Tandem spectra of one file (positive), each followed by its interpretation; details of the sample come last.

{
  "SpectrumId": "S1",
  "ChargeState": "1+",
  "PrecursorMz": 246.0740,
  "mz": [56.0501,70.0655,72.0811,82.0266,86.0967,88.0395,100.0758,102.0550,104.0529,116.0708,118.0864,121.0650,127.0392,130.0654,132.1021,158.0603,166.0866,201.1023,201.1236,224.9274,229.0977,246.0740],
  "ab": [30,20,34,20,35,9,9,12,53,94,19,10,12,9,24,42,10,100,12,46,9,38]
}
Composition C11H13NNaO4+; not identified further. Another ion of the same compound would help confirm this. Elutes at 0.7 min.

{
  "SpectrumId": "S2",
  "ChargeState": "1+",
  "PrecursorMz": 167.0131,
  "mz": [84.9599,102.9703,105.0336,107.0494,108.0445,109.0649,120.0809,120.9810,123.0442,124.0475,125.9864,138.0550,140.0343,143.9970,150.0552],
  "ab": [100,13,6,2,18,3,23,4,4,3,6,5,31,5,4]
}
Reads as calcium adduct ion (CaC5H7N2O2+). Elutes at 0.7 min.

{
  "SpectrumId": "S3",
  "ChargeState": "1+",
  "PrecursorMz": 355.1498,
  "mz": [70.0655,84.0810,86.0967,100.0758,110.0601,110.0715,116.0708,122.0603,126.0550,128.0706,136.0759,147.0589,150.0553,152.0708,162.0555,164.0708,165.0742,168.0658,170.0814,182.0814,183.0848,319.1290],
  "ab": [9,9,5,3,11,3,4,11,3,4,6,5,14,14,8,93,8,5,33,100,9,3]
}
Best ion formula, uncertain: C16H23N2O7+. A better scan would help confirm this. Elutes at 0.7 min.
Assigned peaks: m/z 70.0655 C4H8N+ | m/z 84.0810 C5H10N+ | m/z 86.0967 C5H12N+ | m/z 110.0601 C6H8NO+ | m/z 122.0603 C7H8NO+ | m/z 136.0759 C8H10NO+ | m/z 150.0553 C8H8NO2+ | m/z 152.0708 C8H10NO2+ | m/z 162.0555 C9H8NO2+ | m/z 164.0708 C9H10NO2+ | m/z 168.0658 C8H10NO3+ | m/z 170.0814 C8H12NO3+ | m/z 182.0814 C9H12NO3+

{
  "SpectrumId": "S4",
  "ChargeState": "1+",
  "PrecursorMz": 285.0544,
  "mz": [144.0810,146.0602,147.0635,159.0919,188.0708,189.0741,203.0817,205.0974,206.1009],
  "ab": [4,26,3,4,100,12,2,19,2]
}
Likely 3-(1H-indol-3-yl)-2-(sulfoamino)propanoic acid, O=C(O)C(Cc1c[nH]c2ccccc12)NS(=O)(=O)O (C11H12N2O5S, [M+H]+). Elutes at 0.7 min.
Ranked candidates for C11H12N2O5S [M+H]+: 3-(1H-indol-3-yl)-2-(sulfoamino)propanoic acid, O=C(O)C(Cc1c[nH]c2ccccc12)NS(=O)(=O)O 0.71 | none of these 0.29
Assigned peaks: m/z 146.0602 C9H8NO+ | m/z 159.0919 C10H11N2+ tryptophan immonium | m/z 188.0708 C11H10NO2+ (loss of H3NO3S) | m/z 205.0974 C11H13N2O2+ (loss of SO3)

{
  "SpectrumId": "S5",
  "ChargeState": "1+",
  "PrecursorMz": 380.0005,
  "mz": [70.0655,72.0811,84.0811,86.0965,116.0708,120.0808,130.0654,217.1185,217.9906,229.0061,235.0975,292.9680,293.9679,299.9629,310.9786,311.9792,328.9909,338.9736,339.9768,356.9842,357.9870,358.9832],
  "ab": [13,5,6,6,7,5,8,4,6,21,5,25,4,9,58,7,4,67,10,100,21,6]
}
Low-mass fragments fit 130.0654 C9H8N+, 120.0808 C8H10N+, 116.0708 C5H10NO2+, 86.0965 C5H12N+, 84.0811 C5H10N+, 70.0655 C4H8N+. Elutes at 0.7 min.

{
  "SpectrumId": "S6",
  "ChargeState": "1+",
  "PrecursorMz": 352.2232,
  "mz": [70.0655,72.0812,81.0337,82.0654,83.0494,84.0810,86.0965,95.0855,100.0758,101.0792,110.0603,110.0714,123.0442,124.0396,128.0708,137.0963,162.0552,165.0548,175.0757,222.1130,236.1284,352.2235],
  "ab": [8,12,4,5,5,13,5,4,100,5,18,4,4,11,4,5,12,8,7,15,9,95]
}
Likely formula C18H29N3O4 ([M+H]+, ion C18H30N3O4+). Likely class: Phenols. A better scan would help confirm this. Elutes at 0.7 min.
Ranked candidates for C18H29N3O4 [M+H]+: CC(=O)NCCCNCCCCNC(=O)CCc1ccc(O)c(O)c1 (in silico) 0.17 | none of these 0.83
Assigned peaks: m/z 70.0655 C4H8N+ | m/z 72.0812 C4H10N+ | m/z 81.0337 C5H5O+ | m/z 82.0654 C5H8N+ | m/z 83.0494 C5H7O+ | m/z 84.0810 C5H10N+ | m/z 86.0965 C5H12N+ | m/z 95.0855 C7H11+ | m/z 100.0758 C5H10NO+ | m/z 110.0603 C6H8NO+ | m/z 124.0396 C6H6NO2+ | m/z 137.0963 C9H13O+ | m/z 162.0552 C9H8NO2+ | m/z 165.0548 C9H9O3+ | m/z 175.0757 C11H11O2+ | m/z 222.1130 C12H16NO3+ | m/z 236.1284 C13H18NO3+ | m/z 352.2235 C18H30N3O4+ precursor

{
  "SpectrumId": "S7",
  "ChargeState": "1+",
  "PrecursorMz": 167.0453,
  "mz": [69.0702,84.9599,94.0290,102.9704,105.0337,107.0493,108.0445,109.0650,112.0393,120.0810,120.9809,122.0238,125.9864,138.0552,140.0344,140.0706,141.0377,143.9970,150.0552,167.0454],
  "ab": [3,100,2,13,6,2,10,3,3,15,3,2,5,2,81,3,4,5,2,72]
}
Likely formula C7H6N2O3 ([M+H]+, ion C7H7N2O3+). Elutes at 0.8 min.

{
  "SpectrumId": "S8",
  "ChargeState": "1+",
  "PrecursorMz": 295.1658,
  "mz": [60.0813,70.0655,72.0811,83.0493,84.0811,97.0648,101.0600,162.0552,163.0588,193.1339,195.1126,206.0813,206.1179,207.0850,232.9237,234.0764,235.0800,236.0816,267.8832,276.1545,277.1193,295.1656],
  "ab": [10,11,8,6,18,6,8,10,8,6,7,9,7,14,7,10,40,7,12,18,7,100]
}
Best ion formula, uncertain: C15H23N2O4+. A better scan would help confirm this. Elutes at 0.8 min.

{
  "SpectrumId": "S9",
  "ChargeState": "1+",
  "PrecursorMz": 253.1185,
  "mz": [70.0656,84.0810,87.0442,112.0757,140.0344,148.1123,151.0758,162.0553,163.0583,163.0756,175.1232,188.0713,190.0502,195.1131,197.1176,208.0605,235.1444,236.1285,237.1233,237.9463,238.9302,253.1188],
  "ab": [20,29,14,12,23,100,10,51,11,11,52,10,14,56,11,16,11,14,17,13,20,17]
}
Best ion formula, uncertain: C12H17N2O4+. Elutes at 0.8 min.
Assigned peaks: m/z 70.0656 C4H8N+ | m/z 84.0810 C5H10N+ | m/z 87.0442 C4H7O2+ | m/z 112.0757 C6H10NO+ | m/z 140.0344 C6H6NO3+ | m/z 148.1123 C10H14N+ | m/z 151.0758 C9H11O2+ | m/z 162.0553 C9H8NO2+ (loss of C3H9NO2) | m/z 163.0756 C10H11O2+ (loss of C2H6N2O2) | m/z 175.1232 C11H15N2+ (loss of CH2O4) | m/z 188.0713 C11H10NO2+ (loss of CH7NO2) | m/z 190.0502 C10H8NO3+ (loss of C2H9NO) | m/z 195.1131 C10H15N2O2+ (loss of C2H2O2) | m/z 208.0605 C10H10NO4+ (loss of C2H7N) | m/z 253.1188 C12H17N2O4+ precursor

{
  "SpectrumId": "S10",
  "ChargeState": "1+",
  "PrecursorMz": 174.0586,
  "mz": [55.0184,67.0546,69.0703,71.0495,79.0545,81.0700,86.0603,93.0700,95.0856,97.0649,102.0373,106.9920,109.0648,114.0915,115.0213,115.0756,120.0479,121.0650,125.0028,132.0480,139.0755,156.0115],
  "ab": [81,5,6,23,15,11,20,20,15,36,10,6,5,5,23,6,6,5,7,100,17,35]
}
Best ion formula, uncertain: C7H12NO2S+. Elutes at 0.8 min.
Ranked candidates: 3-(2-acetamidoethylsulfanyl)propanoic acid, CC(=O)NCCSCCC(=O)O as [M+H-H2O]+ 0.28 | S-(2-acetamidoethyl) prop-2-enethioate, C=CC(=O)SCCNC(C)=O as [M+H]+ 0.10 | CC(=O)NCCSC(=O)C(C)O as [M+H-H2O]+ (in silico) 0.03 | none of these 0.59
Assigned peaks: m/z 55.0184 C3H3O+ | m/z 67.0546 C5H7+ | m/z 69.0703 C5H9+ | m/z 71.0495 C4H7O+ | m/z 79.0545 C6H7+ (loss of CH5NO2S) | m/z 81.0700 C6H9+ (loss of CH3NO2S) | m/z 86.0603 C4H8NO+ (loss of C3H4OS) | m/z 93.0700 C7H9+ (loss of H3NO2S) | m/z 95.0856 C7H11+ (loss of HNO2S) | m/z 97.0649 C6H9O+ (loss of CH3NOS) | m/z 102.0373 C4H8NS+ (loss of C3H4O2) | m/z 109.0648 C7H9O+ (loss of H3NOS) | m/z 114.0915 C6H12NO+ (loss of COS) | m/z 115.0213 C5H7OS+ (loss of C2H5NO) | m/z 115.0756 C6H11O2+ (loss of CHNS) | m/z 120.0479 C4H10NOS+ (loss of C3H2O) | m/z 132.0480 C5H10NOS+ (loss of C2H2O)

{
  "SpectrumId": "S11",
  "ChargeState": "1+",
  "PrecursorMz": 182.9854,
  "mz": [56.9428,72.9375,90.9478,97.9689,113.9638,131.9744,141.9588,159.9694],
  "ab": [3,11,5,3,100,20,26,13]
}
Reads as inorganic or metal-containing ion. Elutes at 0.8 min.

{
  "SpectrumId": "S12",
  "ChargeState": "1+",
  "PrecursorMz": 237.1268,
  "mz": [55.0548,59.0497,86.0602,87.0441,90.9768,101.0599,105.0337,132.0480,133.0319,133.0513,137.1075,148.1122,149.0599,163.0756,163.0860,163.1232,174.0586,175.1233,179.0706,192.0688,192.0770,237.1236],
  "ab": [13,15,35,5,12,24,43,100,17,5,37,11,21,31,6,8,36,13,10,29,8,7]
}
Precursor loses C2H7N to 192.0688. Ranked ion formulas (unconfirmed): C9H21N2O3S+ (62% of fragment height). The first would be C9H20N2O3S as [M+H]+. If C9H21N2O3S+: fragment formulas: 192.0688 C7H14NO3S+, 174.0586 C7H12NO2S+, 137.1075 C8H13N2+, 133.0319 C5H9O2S+, 132.0480 C5H10NOS+, 105.0337 C7H5O+, 101.0599 C5H9O2+, 87.0441 C4H7O2+, 86.0602 C4H8NO+, 59.0497 C3H7O+, 55.0548 C4H7+. Elutes at 0.8 min.

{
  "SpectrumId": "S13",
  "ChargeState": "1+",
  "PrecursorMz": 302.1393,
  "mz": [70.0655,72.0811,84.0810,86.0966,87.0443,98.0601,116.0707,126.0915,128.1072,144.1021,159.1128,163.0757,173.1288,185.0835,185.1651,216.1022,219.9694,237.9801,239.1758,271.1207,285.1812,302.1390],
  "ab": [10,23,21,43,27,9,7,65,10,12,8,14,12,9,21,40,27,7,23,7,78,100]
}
Low-mass fragments fit 173.1288 C8H17N2O2+, 159.1128 C7H15N2O2+, 144.1021 C7H14NO2+, 128.1072 C7H14NO+, 126.0915 C7H12NO+, 116.0707 C5H10NO2+, 98.0601 C5H8NO+, 87.0443 C4H7O2+, 86.0966 C5H12N+, 84.0810 C5H10N+, 72.0811 C4H10N+, 70.0655 C4H8N+. Commonly read as 86.0966 (leucine or isoleucine immonium), 84.0810 (lysine or pipecolate immonium), though other structures fit. Elutes at 0.8 min.

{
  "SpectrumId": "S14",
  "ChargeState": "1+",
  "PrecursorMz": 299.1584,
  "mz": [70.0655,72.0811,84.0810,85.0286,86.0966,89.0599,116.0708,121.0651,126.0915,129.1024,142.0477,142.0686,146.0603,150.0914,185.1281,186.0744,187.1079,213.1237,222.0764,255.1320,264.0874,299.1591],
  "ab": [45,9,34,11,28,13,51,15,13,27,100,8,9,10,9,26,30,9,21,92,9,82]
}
Best ion formula, uncertain: C12H24N2NaO5+. Another ion of the same compound would help confirm this. Elutes at 0.8 min.
Assigned peaks: m/z 70.0655 C4H8N+ | m/z 72.0811 C4H10N+ | m/z 84.0810 C5H10N+ | m/z 85.0286 C4H5O2+ | m/z 86.0966 C5H12N+ | m/z 89.0599 C4H9O2+ | m/z 116.0708 C5H10NO2+ | m/z 121.0651 C8H9O+ | m/z 126.0915 C7H12NO+ | m/z 129.1024 C6H13N2O+ | m/z 142.0477 C4H9NNaO3+ | m/z 146.0603 C9H8NO+ | m/z 150.0914 C9H12NO+ | m/z 185.1281 C9H17N2O2+ | m/z 186.0744 C6H13NNaO4+ | m/z 187.1079 C8H15N2O3+ | m/z 213.1237 C10H17N2O3+ (loss of C2H7NaO2) | m/z 255.1320 C10H20N2NaO4+ (loss of C2H4O) | m/z 299.1591 C12H24N2NaO5+ precursor

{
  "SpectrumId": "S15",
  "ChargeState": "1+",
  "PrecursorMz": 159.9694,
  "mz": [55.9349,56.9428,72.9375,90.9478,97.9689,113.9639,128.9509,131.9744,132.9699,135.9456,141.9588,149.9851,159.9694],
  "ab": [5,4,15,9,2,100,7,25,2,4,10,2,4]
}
Reads as inorganic or metal-containing ion. Elutes at 0.8 min.

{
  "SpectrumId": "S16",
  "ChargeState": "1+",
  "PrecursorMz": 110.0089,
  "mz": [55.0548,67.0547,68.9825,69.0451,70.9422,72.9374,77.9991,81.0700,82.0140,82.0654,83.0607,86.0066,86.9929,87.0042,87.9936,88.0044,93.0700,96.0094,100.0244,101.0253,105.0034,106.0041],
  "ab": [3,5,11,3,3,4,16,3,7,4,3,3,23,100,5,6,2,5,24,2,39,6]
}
Reads as magnesium adduct ion (MgC3H4NO2+). Elutes at 0.8 min.

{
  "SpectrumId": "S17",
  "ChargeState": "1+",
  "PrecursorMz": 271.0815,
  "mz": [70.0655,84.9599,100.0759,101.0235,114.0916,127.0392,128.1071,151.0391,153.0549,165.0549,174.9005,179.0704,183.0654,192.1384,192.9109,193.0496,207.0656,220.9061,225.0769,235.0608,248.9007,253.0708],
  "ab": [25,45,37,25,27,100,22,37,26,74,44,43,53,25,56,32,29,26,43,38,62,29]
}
Precursor loses H2O to 253.0708, 2 H2O to 235.0608, CH2O2 to 225.0769, CH2O2 + H2O to 207.0656. Low-mass fragments fit 153.0549 C8H9O3+, 127.0392 C6H7O3+, 101.0235 C4H5O3+, 100.0759 C5H10NO+, 70.0655 C4H8N+. Commonly read as 70.0655 (proline immonium), though other structures fit. Elutes at 0.9 min.

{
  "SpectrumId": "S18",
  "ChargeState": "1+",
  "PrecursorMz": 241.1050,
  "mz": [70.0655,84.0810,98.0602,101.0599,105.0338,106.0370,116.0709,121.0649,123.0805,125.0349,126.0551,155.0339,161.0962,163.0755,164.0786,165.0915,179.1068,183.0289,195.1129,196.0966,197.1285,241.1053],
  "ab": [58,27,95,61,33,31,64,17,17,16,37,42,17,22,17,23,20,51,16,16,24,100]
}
Low-mass fragments fit 155.0339 C7H7O4+, 116.0709 C5H10NO2+, 101.0599 C5H9O2+, 98.0602 C5H8NO+, 84.0810 C5H10N+, 70.0655 C4H8N+. Commonly read as 84.0810 (lysine or pipecolate immonium), 70.0655 (proline immonium), though other structures fit. Elutes at 0.9 min.

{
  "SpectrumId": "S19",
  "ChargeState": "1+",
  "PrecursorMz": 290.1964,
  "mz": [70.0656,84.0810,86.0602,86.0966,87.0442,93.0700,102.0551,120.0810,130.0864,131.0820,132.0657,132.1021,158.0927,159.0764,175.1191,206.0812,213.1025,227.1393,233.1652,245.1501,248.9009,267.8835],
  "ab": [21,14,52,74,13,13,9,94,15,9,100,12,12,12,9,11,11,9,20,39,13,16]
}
Best ion formula, uncertain: C14H28NO5+. This spectrum alone may not be enough to confirm it. Elutes at 0.9 min.
Assigned peaks: m/z 70.0656 C4H8N+ | m/z 84.0810 C5H10N+ | m/z 86.0602 C4H8NO+ | m/z 86.0966 C5H12N+ | m/z 87.0442 C4H7O2+ | m/z 93.0700 C7H9+ | m/z 102.0551 C4H8NO2+ | m/z 120.0810 C8H10N+ | m/z 130.0864 C6H12NO2+ | m/z 132.0657 C5H10NO3+ | m/z 132.1021 C6H14NO2+

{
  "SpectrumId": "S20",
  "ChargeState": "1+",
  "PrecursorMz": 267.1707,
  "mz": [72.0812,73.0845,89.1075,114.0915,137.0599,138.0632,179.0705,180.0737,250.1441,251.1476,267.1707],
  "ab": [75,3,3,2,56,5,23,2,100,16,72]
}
Likely COc1cc(CCC(=O)NCCCCN)ccc1O (C14H22N2O3, [M+H]+). Likely class: Phenols. Elutes at 0.9 min.
Ranked candidates for C14H22N2O3 [M+H]+: COc1cc(CCC(=O)NCCCCN)ccc1O 0.77 | none of these 0.23
Assigned peaks: m/z 72.0812 C4H10N+ | m/z 137.0599 C8H9O2+ | m/z 179.0705 C10H11O3+ (loss of C4H12N2) | m/z 250.1441 C14H20NO3+ (loss of NH3) | m/z 267.1707 C14H23N2O3+ precursor

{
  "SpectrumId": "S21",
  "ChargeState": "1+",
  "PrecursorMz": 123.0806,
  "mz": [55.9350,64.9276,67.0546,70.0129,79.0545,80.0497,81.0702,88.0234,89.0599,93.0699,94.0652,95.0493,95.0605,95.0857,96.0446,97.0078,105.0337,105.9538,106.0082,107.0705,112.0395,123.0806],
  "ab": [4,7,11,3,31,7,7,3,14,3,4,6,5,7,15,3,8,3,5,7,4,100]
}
Likely formula C8H10O ([M+H]+, ion C8H11O+). Elutes at 0.9 min.

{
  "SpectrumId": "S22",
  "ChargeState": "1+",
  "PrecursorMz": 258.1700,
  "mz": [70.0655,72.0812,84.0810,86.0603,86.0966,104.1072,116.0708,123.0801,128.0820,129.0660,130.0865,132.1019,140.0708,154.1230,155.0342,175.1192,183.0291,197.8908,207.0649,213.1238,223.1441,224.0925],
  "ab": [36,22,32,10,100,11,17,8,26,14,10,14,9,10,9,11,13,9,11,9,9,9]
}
Likely formula C13H23NO4 ([M+H]+, ion C13H24NO4+). Likely class: Carboxylic acids and derivatives. Elutes at 0.9 min.
Assigned peaks: m/z 70.0655 C4H8N+ | m/z 72.0812 C4H10N+ | m/z 84.0810 C5H10N+ | m/z 86.0603 C4H8NO+ | m/z 86.0966 C5H12N+ | m/z 104.1072 C5H14NO+ | m/z 116.0708 C5H10NO2+ | m/z 123.0801 C8H11O+ | m/z 130.0865 C6H12NO2+ | m/z 132.1019 C6H14NO2+ | m/z 140.0708 C7H10NO2+ | m/z 154.1230 C9H16NO+

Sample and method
Organism or sample type: Mus musculus
Instrument: Q Exactive
Preparation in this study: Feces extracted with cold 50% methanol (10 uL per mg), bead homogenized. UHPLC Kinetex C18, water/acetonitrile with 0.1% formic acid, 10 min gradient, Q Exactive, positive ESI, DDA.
Method: C18 positive mode DDA Q Exactive
Material: feces
Title: Maternal Infant Mouse Antibiotics
MassIVE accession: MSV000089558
